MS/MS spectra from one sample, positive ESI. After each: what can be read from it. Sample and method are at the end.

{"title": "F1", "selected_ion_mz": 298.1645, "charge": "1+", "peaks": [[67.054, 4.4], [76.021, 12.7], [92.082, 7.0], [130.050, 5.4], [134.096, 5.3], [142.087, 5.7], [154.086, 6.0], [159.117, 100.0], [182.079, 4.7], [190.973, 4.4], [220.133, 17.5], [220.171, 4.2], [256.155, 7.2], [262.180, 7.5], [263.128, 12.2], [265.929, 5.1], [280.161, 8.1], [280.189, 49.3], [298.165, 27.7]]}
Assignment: Tentative composition C15H24NO5+. Estimated probability 0.70. tR 12.6 min.
Peak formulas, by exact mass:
67.054 C5H7+
130.050 C5H8NO3+
134.096 C9H12N+
142.087 C7H12NO2+
154.086 C8H12NO2+
159.117 C12H15+
220.133 C13H18NO2+ (loss of C2H6O3)
256.155 C13H22NO4+ (loss of C2H2O)
263.128 C15H19O4+ (loss of H2O + NH3)
298.165 precursor
Chance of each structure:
CC(=O)N1CCCCC1C12CCC(O)C(O)C1CC(=O)O2 as [M+H]+: 0.11
COC(=O)C12C3CCC(O)C1CC=C(C)C2CC(=O)O3 as [M+NH4]+: 0.07
none of these: 0.82

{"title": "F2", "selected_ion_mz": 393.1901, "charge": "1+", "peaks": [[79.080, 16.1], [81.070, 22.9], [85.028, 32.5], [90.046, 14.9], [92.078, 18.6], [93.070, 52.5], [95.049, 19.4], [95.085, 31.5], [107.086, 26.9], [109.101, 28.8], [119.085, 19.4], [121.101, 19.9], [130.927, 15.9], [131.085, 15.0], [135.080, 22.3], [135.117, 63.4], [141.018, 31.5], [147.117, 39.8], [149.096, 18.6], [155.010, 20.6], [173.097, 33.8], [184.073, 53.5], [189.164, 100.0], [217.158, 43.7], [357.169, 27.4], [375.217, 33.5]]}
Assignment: Losses from the precursor: 2 H2O to 357.169, C6H8O6 to 217.158. Formula candidates: C21H29O7+ (score 0.84, explains 91%). Top candidate: [M+H]+ of C21H28O7. Under C21H29O7+: fragment formulas: 357.169 C21H25O5+, 217.158 C15H21O+, 189.164 C14H21+, 173.097 C12H13O+, 149.096 C10H13O+, 147.117 C11H15+, 141.018 C6H5O4+, 135.117 C10H15+, 135.080 C9H11O+, 131.085 C10H11+, 121.101 C9H13+, 119.085 C9H11+, 109.101 C8H13+, 107.086 C8H11+, 95.085 C7H11+, 95.049 C6H7O+, 93.070 C7H9+, 85.028 C4H5O2+, 81.070 C6H9+. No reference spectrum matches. tR 12.7 min.

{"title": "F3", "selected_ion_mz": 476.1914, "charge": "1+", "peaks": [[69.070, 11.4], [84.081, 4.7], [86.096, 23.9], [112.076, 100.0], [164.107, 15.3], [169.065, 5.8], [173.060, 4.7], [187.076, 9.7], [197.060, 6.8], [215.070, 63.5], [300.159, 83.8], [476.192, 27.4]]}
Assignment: Ion C24H30NO9+, likely [M+H]+ of C24H29NO9; structure open. Estimated probability 0.85. tR 12.7 min.
Peak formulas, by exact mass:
69.070 C5H9+
84.081 C5H10N+
86.096 C5H12N+
112.076 C6H10NO+
164.107 C10H14NO+
169.065 C12H9O+
173.060 C11H9O2+
187.076 C12H11O2+
197.060 C13H9O2+
215.070 C13H11O3+
300.159 C18H22NO3+
476.192 precursor

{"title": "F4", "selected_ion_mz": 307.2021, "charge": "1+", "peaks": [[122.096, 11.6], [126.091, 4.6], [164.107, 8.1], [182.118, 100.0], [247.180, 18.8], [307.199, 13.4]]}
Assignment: Ion C17H27N2O3+, likely [M+H]+ of C17H26N2O3; structure open. Estimated probability 0.81. tR 12.7 min.
Peak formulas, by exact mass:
122.096 C8H12N+
126.091 C7H12NO+
164.107 C10H14NO+
182.118 C10H16NO2+
247.180 C15H23N2O+ (loss of C2H4O2)
307.199 precursor

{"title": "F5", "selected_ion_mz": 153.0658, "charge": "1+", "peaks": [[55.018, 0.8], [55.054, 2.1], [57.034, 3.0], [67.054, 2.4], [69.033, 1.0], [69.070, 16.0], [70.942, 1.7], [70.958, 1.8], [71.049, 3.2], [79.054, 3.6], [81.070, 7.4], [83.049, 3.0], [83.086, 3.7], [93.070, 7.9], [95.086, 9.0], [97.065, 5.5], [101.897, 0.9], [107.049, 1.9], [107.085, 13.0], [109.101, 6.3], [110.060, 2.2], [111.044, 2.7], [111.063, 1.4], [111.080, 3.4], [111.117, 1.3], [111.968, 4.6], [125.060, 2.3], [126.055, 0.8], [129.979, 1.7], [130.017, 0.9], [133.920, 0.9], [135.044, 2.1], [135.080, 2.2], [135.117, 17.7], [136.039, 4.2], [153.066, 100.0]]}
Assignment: Ion C7H9N2O2+, likely [M+H]+ of C7H8N2O2; structure open. tR 12.7 min.

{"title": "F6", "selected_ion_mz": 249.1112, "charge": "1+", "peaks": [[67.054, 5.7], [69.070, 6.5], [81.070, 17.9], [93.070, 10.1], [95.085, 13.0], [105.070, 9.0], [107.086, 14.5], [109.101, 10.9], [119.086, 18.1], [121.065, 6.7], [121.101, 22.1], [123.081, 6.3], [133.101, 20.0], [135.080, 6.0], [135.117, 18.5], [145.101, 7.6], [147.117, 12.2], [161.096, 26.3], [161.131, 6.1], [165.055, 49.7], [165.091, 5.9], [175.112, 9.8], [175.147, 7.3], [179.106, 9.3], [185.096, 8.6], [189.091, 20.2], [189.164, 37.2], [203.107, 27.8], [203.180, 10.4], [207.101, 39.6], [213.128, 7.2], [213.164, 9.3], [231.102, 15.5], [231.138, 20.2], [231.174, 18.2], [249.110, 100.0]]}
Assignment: Losses from the precursor: H2O to 231.102, C2H2O to 207.101, CH2O2 to 203.107, C2H4O2 to 189.091. By mass alone: 165.091 C10H13O2+, 145.101 C11H13+, 135.117 C10H15+, 135.080 C9H11O+, 133.101 C10H13+, 123.081 C8H11O+, 121.101 C9H13+, 121.065 C8H9O+, 119.086 C9H11+, 109.101 C8H13+, 107.086 C8H11+, 105.070 C8H9+, 95.085 C7H11+, 93.070 C7H9+, 81.070 C6H9+, 69.070 C5H9+, 67.054 C5H7+. No confident formula. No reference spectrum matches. tR 12.8 min.

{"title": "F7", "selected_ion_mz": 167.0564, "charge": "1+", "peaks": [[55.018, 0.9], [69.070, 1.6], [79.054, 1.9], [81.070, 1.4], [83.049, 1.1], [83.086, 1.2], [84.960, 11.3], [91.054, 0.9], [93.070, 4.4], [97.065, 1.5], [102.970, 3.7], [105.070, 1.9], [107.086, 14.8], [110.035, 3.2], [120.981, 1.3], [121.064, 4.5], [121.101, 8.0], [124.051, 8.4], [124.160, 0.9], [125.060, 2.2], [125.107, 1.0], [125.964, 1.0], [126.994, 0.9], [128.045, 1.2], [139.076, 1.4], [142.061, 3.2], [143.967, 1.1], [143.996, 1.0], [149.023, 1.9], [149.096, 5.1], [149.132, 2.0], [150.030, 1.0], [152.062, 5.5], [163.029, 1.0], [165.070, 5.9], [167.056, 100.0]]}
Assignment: Ion C6H7N4O2+, likely [M+H]+ of C6H6N4O2; structure open. tR 12.8 min.

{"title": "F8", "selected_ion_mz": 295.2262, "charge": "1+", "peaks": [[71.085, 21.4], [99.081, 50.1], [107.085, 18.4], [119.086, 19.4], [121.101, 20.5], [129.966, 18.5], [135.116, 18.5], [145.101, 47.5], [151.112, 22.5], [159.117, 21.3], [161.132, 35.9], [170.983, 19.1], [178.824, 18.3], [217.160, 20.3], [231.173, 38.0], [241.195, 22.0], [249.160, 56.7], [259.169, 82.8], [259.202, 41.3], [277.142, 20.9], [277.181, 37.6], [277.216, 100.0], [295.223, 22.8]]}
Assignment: Ion C18H31O3+, likely [M+H]+ of C18H30O3; structure open. Estimated probability 0.86. tR 12.8 min.
Peak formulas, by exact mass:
71.085 C5H11+
99.081 C6H11O+
107.085 C8H11+
119.086 C9H11+
121.101 C9H13+
135.116 C10H15+
145.101 C11H13+
151.112 C10H15O+
159.117 C12H15+
161.132 C12H17+
241.195 C18H25+ (loss of 3 H2O)
277.216 C18H29O2+ (loss of H2O)

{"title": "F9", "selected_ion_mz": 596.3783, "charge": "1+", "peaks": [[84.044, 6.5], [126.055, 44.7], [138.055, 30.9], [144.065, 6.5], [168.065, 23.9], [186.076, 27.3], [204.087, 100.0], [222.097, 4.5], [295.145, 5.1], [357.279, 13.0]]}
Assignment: Tentatively CC(=O)NC1C(OC2CC3C4CCC(C(C)CCC(=O)O)C4(C)CCC3C3(C)CCC(O)CC23)OC(CO)C(O)C1O or a related isomer (C32H53NO9, [M+H]+). Likely class: Steroids and steroid derivatives. Estimated probability 0.52. tR 12.8 min.
Peak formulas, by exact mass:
84.044 C4H6NO+
126.055 C6H8NO2+
138.055 C7H8NO2+
144.065 C6H10NO3+
168.065 C8H10NO3+
186.076 C8H12NO4+
204.087 C8H14NO5+
222.097 C8H16NO6+
357.279 C24H37O2+
Chance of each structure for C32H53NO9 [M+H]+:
CC(=O)NC1C(OC2CC3C4CCC(C(C)CCC(=O)O)C4(C)CCC3C3(C)CCC(O)CC23)OC(CO)C(O)C1O: 0.09
CC(=O)NC1C(OC2CCC3(C)C(C2)CC(O)C2C3CCC3(C)C(C(C)CCC(=O)O)CCC23)OC(CO)C(O)C1O: 0.08
CC(=O)NC1C(OC2CC3CC(O)CCC3(C)C3CCC4(C)C(C(C)CCC(=O)O)CCC4C23)OC(CO)C(O)C1O: 0.05
CC(=O)NC1C(OC2CCC3(C)C(CCC4C3CC(O)C3(C)C(C(C)CCC(=O)O)CCC43)C2)OC(CO)C(O)C1O: 0.05
CC(=O)NC1C(OC2CCC3(C)C(C2)C(O)CC2C4CCC(C(C)CCC(=O)O)C4(C)CCC23)OC(CO)C(O)C1O: 0.04
none of these: 0.69

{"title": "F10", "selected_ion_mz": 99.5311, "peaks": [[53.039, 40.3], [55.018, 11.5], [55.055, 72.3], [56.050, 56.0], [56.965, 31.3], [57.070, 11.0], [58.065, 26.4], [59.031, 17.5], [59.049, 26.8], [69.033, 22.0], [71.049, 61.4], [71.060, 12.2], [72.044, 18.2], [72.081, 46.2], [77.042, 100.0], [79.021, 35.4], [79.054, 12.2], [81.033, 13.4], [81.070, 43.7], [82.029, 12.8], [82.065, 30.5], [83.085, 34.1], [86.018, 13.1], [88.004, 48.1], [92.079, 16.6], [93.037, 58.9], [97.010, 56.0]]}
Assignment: No confident formula. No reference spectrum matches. tR 12.8 min.

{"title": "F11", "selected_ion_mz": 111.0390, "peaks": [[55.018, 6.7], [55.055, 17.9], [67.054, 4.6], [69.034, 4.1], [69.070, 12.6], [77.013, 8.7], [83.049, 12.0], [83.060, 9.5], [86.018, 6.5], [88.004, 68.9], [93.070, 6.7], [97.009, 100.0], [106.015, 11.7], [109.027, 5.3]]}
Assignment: No confident formula. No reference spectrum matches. tR 12.9 min.

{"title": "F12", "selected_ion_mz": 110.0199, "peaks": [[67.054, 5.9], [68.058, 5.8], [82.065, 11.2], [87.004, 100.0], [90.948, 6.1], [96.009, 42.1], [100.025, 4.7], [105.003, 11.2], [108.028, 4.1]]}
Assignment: Probably not a sample metabolite as such: magnesium adduct ion, MgC2H4N3O+. Estimated probability 0.92. tR 12.9 min.

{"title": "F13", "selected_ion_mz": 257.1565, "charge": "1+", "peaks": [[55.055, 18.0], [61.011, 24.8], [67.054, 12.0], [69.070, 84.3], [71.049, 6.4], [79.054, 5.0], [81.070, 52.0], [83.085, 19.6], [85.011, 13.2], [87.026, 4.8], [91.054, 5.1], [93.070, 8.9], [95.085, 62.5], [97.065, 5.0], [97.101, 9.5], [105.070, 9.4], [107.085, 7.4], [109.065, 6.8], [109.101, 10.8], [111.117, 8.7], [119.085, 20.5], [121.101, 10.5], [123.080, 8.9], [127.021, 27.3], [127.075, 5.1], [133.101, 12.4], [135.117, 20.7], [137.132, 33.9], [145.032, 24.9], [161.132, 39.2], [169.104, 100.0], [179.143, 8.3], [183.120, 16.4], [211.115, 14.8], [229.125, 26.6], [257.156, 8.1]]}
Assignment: Tentative composition C14H25O2S+. Estimated probability 0.72. tR 12.9 min.
Peak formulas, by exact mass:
55.055 C4H7+
61.011 C2H5S+
67.054 C5H7+
69.070 C5H9+
71.049 C4H7O+
79.054 C6H7+
81.070 C6H9+
83.085 C6H11+
85.011 C4H5S+
87.026 C4H7S+
91.054 C7H7+
93.070 C7H9+
95.085 C7H11+
97.065 C6H9O+
97.101 C7H13+
105.070 C8H9+
107.085 C8H11+
109.065 C7H9O+
109.101 C8H13+
111.117 C8H15+
119.085 C9H11+
121.101 C9H13+
123.080 C8H11O+
127.021 C6H7OS+
127.075 C7H11O2+
133.101 C10H13+
135.117 C10H15+
137.132 C10H17+
145.032 C6H9O2S+
161.132 C12H17+ (loss of C2H8O2S)
169.104 C10H17S+ (loss of C4H8O2)
179.143 C12H19O+ (loss of C2H6OS)
183.120 C11H19S+ (loss of C3H6O2)
211.115 C12H19OS+ (loss of C2H6O)
229.125 C12H21O2S+ (loss of C2H4)
257.156 precursor

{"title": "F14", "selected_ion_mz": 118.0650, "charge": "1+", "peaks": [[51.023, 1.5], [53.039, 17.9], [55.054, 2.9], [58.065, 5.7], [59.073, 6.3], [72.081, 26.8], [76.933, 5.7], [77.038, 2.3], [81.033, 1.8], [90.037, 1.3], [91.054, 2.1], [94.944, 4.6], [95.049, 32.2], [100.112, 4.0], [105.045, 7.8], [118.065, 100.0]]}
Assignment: Ion formula C8H8N+; adduct and structure open. tR 12.9 min.

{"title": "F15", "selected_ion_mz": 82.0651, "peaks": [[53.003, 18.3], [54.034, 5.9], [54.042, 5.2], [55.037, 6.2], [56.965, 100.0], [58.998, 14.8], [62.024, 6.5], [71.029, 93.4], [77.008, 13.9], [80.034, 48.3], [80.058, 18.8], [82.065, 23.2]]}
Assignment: Tentative composition C5H8N+. May be an in-source fragment. Some main peaks are unassigned, so the spectrum may be mixed. tR 13.0 min.

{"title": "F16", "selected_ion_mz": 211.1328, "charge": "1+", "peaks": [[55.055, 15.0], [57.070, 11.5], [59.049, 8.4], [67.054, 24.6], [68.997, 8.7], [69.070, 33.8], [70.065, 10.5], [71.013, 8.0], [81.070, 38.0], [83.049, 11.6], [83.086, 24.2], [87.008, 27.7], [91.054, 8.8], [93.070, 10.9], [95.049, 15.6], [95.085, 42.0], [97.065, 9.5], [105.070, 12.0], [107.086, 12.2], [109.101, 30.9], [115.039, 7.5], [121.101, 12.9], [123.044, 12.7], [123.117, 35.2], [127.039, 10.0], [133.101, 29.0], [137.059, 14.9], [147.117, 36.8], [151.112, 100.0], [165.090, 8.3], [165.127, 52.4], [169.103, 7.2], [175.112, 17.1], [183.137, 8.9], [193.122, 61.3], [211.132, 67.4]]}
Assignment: Losses from the precursor: H2O to 193.122, CH2O2 to 165.127, C2H4O2 to 151.112, CH2O2 + H2O to 147.117. By mass alone: 165.127 C11H17O+, 151.112 C10H15O+, 147.117 C11H15+, 133.101 C10H13+, 127.039 C6H7O3+, 123.117 C9H15+, 123.044 C7H7O2+, 121.101 C9H13+, 115.039 C5H7O3+, 109.101 C8H13+, 107.086 C8H11+, 105.070 C8H9+, 97.065 C6H9O+, 95.085 C7H11+, 95.049 C6H7O+, 93.070 C7H9+, 91.054 C7H7+, 87.008 C3H3O3+, 83.086 C6H11+, 83.049 C5H7O+, 81.070 C6H9+, 71.013 C3H3O2+, 69.070 C5H9+, 67.054 C5H7+, 59.049 C3H7O+, 57.070 C4H9+, 55.055 C4H7+. No confident formula. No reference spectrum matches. tR 13.0 min.

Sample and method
Source: Homo sapiens
Preparation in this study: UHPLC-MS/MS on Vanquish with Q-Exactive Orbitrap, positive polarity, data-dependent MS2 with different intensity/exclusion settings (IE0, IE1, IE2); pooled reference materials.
Run details: material: urine; method: LC-MS/MS positive, data-dependent MS2 setting IE1; treatment: smokers
Title: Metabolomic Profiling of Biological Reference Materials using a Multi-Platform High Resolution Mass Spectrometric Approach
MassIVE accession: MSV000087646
